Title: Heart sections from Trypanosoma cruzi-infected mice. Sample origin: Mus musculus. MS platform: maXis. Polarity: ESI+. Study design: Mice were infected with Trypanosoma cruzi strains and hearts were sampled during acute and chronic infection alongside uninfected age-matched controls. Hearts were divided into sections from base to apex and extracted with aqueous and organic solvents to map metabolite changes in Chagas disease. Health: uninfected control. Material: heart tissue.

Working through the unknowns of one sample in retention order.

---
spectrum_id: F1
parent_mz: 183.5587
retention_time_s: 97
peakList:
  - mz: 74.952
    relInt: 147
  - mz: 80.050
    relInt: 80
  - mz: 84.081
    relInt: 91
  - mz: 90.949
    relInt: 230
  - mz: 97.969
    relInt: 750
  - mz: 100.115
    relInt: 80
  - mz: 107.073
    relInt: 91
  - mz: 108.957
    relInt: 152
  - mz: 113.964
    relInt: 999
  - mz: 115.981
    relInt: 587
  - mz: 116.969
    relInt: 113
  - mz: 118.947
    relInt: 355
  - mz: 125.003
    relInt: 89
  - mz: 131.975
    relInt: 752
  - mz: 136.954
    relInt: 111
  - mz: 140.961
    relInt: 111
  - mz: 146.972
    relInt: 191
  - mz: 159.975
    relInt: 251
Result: Unknown.

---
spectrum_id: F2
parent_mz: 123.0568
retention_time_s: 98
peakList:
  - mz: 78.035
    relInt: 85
    ann: "C5H4N+ (loss of CH3NO)"
  - mz: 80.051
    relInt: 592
    ann: "C5H6N+ (loss of HNCO)"
  - mz: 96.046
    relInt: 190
    ann: "C5H6NO+ (loss of HCN)"
  - mz: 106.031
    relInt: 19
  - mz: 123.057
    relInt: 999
    ann: "C6H7N2O+ (precursor)"
Result: [M+H]+ of C6H6N2O; best candidate, uncertain: Nicotinamide, NC(=O)c1cccnc1. This scan alone may not settle the call. Confidence 0.67.
Structure candidates for C6H6N2O [M+H]+, most likely first: Nicotinamide, NC(=O)c1cccnc1 (0.67); none of these (0.33)

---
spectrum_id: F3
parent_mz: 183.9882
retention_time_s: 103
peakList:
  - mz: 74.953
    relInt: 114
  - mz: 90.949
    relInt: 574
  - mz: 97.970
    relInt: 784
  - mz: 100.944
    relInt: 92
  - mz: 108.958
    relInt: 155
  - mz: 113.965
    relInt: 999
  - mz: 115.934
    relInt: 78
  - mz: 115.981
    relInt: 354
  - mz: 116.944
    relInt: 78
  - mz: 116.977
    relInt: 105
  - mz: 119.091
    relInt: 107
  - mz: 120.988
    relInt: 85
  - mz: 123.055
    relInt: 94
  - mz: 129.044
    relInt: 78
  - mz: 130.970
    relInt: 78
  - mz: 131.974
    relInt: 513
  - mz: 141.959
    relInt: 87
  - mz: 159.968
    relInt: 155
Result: Likely inorganic or metal-containing ion. Confidence 0.80.

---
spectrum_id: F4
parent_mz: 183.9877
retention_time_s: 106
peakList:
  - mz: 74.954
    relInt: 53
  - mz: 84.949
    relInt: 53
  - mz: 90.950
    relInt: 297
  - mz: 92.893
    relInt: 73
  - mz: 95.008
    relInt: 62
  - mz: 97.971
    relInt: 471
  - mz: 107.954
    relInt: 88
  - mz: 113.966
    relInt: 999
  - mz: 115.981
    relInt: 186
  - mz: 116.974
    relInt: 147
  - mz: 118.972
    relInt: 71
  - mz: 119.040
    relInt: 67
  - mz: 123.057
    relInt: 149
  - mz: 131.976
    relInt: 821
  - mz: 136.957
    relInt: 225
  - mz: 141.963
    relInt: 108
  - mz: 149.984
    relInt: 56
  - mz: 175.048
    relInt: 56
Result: Likely inorganic or metal-containing ion. Confidence 0.80.

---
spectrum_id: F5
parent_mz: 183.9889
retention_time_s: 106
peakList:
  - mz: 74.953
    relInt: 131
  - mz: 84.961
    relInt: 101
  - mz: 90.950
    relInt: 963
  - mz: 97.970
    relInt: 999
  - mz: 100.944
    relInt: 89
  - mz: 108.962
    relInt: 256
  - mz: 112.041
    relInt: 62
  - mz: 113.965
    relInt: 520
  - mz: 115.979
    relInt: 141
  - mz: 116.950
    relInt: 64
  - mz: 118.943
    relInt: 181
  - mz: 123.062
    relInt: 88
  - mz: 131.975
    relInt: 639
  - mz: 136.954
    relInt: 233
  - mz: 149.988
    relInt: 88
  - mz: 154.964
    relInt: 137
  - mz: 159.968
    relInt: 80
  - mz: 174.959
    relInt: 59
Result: Likely inorganic or metal-containing ion. Confidence 0.80.

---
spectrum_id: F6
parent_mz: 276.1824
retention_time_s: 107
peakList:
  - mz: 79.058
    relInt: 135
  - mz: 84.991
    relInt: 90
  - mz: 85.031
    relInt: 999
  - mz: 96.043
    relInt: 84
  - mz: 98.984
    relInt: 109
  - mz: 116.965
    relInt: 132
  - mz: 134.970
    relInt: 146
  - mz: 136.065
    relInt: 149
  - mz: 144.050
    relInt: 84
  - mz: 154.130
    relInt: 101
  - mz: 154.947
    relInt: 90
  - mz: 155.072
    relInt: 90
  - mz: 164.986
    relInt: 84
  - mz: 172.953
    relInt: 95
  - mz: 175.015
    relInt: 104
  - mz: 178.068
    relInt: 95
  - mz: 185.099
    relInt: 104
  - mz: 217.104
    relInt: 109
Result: Ion formula probably C13H26NO5+. This scan alone may not settle the call.

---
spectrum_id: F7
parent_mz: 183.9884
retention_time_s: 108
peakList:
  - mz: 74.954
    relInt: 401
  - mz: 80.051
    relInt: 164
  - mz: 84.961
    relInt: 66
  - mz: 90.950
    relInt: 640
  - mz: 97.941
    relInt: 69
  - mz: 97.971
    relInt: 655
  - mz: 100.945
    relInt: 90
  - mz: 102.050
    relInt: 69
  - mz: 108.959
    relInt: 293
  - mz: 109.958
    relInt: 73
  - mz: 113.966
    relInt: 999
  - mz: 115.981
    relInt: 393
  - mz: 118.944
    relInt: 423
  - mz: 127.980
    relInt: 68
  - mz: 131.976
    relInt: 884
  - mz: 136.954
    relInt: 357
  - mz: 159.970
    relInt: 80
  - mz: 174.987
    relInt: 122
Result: Likely inorganic or metal-containing ion. Confidence 0.80.

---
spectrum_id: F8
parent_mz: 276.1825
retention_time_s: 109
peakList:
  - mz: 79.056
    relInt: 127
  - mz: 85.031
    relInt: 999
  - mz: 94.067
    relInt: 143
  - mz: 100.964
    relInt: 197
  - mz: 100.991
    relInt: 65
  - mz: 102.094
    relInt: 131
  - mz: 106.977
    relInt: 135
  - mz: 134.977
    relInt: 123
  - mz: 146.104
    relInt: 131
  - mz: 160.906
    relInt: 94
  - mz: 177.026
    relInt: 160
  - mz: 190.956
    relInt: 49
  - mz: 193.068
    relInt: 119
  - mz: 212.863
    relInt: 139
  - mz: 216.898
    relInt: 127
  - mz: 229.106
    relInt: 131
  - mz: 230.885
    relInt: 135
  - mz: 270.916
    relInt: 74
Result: Ion formula probably C13H26NO5+. This scan alone may not settle the call.

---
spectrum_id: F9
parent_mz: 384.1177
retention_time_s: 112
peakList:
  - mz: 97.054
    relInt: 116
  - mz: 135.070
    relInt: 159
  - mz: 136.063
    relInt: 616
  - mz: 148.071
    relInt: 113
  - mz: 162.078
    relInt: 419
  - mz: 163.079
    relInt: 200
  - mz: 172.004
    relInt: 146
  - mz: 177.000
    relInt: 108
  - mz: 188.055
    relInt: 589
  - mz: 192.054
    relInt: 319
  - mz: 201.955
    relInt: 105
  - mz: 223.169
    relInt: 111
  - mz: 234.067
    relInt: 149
    ann: "C9H8N5O3+ (loss of C5H10O5)"
  - mz: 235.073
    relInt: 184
    ann: "C11H11N2O4+ (loss of C3H7N3O4)"
  - mz: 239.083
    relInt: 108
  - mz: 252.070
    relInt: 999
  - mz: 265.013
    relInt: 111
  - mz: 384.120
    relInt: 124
    ann: "C14H18N5O8+ (precursor)"
Result: Likely S-N6-succinyladenosine, O=C(O)CC(Nc1ncnc2c1ncn2C1OC(CO)C(O)C1O)C(=O)O (C14H17N5O8, [M+H]+). Confidence 0.87.
Structure candidates for C14H17N5O8 [M+H]+, most likely first: S-N6-succinyladenosine, O=C(O)CC(Nc1ncnc2c1ncn2C1OC(CO)C(O)C1O)C(=O)O (0.87); none of these (0.13)

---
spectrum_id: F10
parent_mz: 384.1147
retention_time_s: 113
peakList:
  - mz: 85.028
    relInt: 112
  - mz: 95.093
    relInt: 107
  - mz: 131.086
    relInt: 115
    ann: "C10H11+"
  - mz: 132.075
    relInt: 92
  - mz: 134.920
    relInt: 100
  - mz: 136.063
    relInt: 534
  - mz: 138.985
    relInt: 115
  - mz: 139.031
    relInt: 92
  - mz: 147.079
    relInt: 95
    ann: "C5H11N2O3+"
  - mz: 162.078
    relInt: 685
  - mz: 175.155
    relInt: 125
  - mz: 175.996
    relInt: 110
    ann: "C3H2N3O6+"
  - mz: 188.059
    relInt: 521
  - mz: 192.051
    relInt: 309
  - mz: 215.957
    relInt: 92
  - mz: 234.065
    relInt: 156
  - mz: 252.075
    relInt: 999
    ann: "C9H10N5O4+ (piece *n1cnc2c(NC(CC(=O)O)C(=O)O)ncnc21)"
  - mz: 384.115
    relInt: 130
    ann: "C14H18N5O8+ (precursor)"
Result: Likely S-N6-succinyladenosine, O=C(O)CC(Nc1ncnc2c1ncn2C1OC(CO)C(O)C1O)C(=O)O (C14H17N5O8, [M+H]+). Confidence 0.87.
Structure candidates for C14H17N5O8 [M+H]+, most likely first: S-N6-succinyladenosine, O=C(O)CC(Nc1ncnc2c1ncn2C1OC(CO)C(O)C1O)C(=O)O (0.87); none of these (0.13)

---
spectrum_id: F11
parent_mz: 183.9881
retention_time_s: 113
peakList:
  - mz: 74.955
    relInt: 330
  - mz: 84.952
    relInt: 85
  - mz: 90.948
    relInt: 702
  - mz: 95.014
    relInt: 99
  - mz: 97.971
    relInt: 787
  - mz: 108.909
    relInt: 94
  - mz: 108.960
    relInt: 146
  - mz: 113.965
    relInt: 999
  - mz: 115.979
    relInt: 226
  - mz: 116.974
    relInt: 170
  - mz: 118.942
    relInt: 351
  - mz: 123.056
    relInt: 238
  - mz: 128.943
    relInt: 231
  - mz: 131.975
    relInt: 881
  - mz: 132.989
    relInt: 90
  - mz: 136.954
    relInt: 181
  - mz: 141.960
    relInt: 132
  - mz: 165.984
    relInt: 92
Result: Likely inorganic or metal-containing ion. Confidence 0.80.

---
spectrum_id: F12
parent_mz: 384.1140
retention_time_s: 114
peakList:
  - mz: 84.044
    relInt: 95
    ann: "C4H6NO+"
  - mz: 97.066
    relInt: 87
    ann: "C6H9O+"
  - mz: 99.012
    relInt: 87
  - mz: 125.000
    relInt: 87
    ann: "C4HN2O3+"
  - mz: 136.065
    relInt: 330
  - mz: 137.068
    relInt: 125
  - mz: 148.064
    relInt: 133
    ann: "C6H6N5+"
  - mz: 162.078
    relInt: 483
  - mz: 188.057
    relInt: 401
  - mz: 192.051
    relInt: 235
    ann: "C6H10NO6+ (loss of C8H8N4O2)"
  - mz: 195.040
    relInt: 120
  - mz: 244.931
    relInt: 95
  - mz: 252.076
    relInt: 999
    ann: "C9H10N5O4+ (piece *n1cnc2c(NC(CC(=O)O)C(=O)O)ncnc21)"
  - mz: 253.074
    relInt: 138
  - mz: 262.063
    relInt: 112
    ann: "C10H8N5O4+ (loss of C4H10O4)"
  - mz: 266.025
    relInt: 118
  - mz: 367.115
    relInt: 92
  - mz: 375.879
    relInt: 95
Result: Likely S-N6-succinyladenosine, O=C(O)CC(Nc1ncnc2c1ncn2C1OC(CO)C(O)C1O)C(=O)O (C14H17N5O8, [M+H]+). Class: Purine nucleosides. Confidence 0.76.
Structure candidates for C14H17N5O8 [M+H]+, most likely first: S-N6-succinyladenosine, O=C(O)CC(Nc1ncnc2c1ncn2C1OC(CO)C(O)C1O)C(=O)O (0.76); none of these (0.24)

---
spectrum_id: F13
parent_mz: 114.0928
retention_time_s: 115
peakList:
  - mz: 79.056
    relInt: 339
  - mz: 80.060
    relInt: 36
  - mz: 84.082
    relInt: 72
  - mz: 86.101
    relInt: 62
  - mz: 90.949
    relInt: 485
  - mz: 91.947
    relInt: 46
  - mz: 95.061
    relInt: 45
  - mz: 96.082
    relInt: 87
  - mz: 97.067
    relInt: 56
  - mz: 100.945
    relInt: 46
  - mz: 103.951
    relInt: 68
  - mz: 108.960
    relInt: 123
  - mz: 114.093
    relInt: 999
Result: Ion formula probably C6H12NO+. This scan alone may not settle the call.

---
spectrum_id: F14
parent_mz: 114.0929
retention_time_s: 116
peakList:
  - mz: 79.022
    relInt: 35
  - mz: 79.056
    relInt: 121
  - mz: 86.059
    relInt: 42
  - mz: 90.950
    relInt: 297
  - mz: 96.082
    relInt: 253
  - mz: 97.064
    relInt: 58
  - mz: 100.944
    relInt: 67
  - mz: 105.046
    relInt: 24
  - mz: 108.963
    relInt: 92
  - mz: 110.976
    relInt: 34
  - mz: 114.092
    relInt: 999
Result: Ion formula probably C6H12NO+. This scan alone may not settle the call.

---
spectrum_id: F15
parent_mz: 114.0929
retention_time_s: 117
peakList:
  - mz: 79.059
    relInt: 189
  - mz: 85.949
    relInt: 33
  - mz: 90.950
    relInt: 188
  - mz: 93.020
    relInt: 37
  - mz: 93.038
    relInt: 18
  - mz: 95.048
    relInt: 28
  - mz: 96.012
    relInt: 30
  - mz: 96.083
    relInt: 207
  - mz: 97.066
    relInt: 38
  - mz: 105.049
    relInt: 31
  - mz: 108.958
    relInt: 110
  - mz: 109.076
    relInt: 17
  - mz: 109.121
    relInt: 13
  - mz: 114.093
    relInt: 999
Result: Ion formula probably C6H12NO+. This scan alone may not settle the call.

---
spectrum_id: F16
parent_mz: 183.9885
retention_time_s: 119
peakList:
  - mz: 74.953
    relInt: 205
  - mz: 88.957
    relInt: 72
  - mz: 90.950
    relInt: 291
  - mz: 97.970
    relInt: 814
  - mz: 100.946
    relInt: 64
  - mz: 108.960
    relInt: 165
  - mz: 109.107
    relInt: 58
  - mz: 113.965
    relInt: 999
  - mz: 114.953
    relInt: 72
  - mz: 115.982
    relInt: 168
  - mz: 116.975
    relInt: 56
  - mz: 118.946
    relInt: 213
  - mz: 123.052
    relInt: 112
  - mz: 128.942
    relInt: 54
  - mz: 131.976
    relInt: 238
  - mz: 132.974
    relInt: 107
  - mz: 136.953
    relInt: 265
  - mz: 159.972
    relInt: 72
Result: Likely inorganic or metal-containing ion. Confidence 0.80.

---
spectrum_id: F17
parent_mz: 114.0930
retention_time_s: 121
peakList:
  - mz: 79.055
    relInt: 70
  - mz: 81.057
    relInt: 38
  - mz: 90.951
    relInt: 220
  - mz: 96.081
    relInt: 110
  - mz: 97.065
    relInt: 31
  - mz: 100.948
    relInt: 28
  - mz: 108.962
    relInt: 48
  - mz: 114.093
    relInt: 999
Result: C6H12NO+; most likely C6H11NO as [M+H]+. No structure assigned.

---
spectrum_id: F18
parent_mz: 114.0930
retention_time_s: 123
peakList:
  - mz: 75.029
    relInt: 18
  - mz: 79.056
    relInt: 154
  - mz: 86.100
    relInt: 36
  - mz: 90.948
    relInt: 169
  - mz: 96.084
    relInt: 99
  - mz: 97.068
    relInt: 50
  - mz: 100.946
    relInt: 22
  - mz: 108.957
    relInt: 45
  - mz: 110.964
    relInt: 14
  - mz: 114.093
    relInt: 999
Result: Ion formula probably C6H12NO+. This scan alone may not settle the call.

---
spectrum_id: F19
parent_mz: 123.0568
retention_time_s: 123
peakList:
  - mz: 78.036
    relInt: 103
    ann: "C5H4N+ (loss of CH3NO)"
  - mz: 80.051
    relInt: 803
    ann: "C5H6N+ (loss of HNCO)"
  - mz: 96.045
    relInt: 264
    ann: "C5H6NO+ (loss of HCN)"
  - mz: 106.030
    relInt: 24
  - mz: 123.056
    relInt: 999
    ann: "C6H7N2O+ (precursor)"
Result: Likely Nicotinamide, NC(=O)c1cccnc1 (C6H6N2O, [M+H]+). Class: Pyridines and derivatives. This scan alone may not settle the call. Confidence 0.75.
Structure candidates for C6H6N2O [M+H]+, most likely first: Nicotinamide, NC(=O)c1cccnc1 (0.75); none of these (0.25)

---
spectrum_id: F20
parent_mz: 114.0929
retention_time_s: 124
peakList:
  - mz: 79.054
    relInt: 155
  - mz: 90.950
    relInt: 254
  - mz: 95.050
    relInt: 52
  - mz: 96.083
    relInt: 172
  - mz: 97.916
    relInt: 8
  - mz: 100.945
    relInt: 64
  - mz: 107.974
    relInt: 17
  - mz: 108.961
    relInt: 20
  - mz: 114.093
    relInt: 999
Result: Composition C6H12NO+; not identified further. This scan alone may not settle the call.

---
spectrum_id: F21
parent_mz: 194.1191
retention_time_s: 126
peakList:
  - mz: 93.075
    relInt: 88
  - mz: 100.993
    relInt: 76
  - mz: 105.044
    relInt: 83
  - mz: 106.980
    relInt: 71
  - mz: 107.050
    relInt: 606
    ann: "C7H7O+ (loss of C4H9NO)"
  - mz: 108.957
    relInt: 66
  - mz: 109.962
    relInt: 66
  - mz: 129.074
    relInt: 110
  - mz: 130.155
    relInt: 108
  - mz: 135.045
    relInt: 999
    ann: "C8H7O2+ (loss of C3H9N)"
  - mz: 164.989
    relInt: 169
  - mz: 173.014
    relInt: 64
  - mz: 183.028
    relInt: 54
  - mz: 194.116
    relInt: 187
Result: Ion formula probably C11H16NO2+. Confidence 0.83.

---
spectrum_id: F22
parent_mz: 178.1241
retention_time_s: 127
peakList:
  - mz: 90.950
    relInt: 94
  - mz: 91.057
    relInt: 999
    ann: "C7H7+ (loss of C4H9NO)"
  - mz: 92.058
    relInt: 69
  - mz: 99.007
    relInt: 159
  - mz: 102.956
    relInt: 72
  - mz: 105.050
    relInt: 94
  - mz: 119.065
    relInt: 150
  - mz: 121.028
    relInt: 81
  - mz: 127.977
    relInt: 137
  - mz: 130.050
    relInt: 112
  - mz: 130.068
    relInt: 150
    ann: "C9H8N+ (loss of C2H8O)"
  - mz: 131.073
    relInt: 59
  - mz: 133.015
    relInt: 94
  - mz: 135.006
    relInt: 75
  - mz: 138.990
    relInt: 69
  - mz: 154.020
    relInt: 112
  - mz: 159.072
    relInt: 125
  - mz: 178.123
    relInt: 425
    ann: "C11H16NO+ (precursor)"
Result: Composition C11H16NO+; not identified further. This scan alone may not settle the call. Confidence 0.97.
Structure candidates for C11H16NO [M]+, most likely first: (2-formylphenyl)methyl-trimethylazanium, C[N+](C)(C)Cc1ccccc1C=O (0.34); (4-formylphenyl)methyl-trimethylazanium, C[N+](C)(C)Cc1ccc(C=O)cc1 (0.22); trimethyl-(2-oxo-1-phenylethyl)azanium, C[N+](C)(C)C(C=O)c1ccccc1 (0.05); trimethyl(phenacyl)azanium, C[N+](C)(C)CC(=O)c1ccccc1 (0.04); none of these (0.35)

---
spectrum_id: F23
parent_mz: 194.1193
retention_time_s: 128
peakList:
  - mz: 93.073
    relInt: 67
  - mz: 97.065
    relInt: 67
    ann: "C6H9O+ (loss of C5H7NO)"
  - mz: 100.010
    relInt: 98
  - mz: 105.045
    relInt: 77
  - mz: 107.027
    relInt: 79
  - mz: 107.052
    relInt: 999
    ann: "C7H7O+ (loss of C4H9NO)"
  - mz: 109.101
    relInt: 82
    ann: "C8H13+ (loss of C3H3NO2)"
  - mz: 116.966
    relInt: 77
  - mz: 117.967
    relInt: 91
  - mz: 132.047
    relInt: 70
    ann: "C8H6NO+ (loss of C3H10O)"
  - mz: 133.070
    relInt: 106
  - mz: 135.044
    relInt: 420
    ann: "C8H7O2+ (loss of C3H9N)"
  - mz: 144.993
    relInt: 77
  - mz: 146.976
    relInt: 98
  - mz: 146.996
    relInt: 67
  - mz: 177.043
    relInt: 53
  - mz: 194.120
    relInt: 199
    ann: "C11H16NO2+ (precursor)"
Result: Composition C11H16NO2+; not identified further. This scan alone may not settle the call. Confidence 0.98.

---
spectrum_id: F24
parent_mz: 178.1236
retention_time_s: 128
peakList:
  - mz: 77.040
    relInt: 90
    ann: "C6H5+ (loss of C5H11NO)"
  - mz: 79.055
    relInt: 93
    ann: "C6H7+ (loss of C5H9NO)"
  - mz: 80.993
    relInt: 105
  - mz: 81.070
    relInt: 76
    ann: "C6H9+ (loss of C5H7NO)"
  - mz: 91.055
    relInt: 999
    ann: "C7H7+ (loss of C4H9NO)"
  - mz: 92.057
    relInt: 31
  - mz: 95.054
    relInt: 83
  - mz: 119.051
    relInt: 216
    ann: "C8H7O+ (loss of C3H9N)"
  - mz: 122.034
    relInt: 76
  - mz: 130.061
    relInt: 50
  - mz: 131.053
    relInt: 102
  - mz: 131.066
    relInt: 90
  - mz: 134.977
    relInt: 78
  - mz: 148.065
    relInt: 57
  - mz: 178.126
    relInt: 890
    ann: "C11H16NO+ (precursor)"
Result: Composition C11H16NO+; not identified further. This scan alone may not settle the call. Confidence 0.96.

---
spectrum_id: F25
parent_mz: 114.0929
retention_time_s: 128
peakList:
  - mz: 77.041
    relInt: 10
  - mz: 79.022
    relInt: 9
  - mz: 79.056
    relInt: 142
    ann: "C6H7+ (loss of H2O + NH3)"
  - mz: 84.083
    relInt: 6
    ann: "C5H10N+ (loss of CH2O)"
  - mz: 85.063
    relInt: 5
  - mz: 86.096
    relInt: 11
    ann: "C5H12N+ (loss of CO)"
  - mz: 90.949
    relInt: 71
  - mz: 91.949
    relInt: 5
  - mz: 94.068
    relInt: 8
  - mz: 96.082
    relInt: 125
    ann: "C6H10N+ (loss of H2O)"
  - mz: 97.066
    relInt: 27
    ann: "C6H9O+ (loss of NH3)"
  - mz: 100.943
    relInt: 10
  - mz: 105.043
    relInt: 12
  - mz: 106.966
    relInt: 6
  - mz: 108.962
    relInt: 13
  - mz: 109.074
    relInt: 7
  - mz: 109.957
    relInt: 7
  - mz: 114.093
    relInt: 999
    ann: "C6H12NO+ (precursor)"
Result: C6H12NO+; most likely C6H11NO as [M+H]+. No structure assigned. This scan alone may not settle the call. Confidence 0.89.
Structure candidates for C6H11NO [M+H]+, most likely first: Caprolactam, OC1=NCCCCC1 (0.27); Cyclohexanone oxime, ON=C1CCCCC1 (0.04); none of these (0.69)
